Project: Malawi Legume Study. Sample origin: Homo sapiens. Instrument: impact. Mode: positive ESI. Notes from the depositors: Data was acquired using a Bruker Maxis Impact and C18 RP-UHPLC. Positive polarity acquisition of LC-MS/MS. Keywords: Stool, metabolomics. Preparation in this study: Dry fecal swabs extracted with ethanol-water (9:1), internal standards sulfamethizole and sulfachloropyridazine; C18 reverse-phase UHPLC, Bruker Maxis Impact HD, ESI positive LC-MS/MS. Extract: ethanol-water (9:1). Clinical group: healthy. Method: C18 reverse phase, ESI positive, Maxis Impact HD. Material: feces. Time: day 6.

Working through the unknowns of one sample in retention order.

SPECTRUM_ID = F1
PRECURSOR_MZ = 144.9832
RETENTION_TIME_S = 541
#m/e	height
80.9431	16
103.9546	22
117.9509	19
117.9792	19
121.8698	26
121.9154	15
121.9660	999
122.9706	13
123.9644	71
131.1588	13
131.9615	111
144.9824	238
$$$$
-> Reads as inorganic or metal-containing ion. (p = 0.80)

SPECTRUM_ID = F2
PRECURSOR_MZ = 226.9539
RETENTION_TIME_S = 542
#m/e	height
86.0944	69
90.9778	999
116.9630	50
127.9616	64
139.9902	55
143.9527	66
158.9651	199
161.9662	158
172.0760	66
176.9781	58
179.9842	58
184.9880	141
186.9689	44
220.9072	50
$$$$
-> Reads as inorganic or metal-containing ion. (p = 0.80)

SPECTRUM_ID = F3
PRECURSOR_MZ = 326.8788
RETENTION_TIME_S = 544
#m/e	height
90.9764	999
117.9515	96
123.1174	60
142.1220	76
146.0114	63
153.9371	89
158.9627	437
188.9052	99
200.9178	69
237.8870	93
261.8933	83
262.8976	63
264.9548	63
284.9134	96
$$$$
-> Reads as inorganic or metal-containing ion. This scan alone may not settle the call. (p = 0.74)
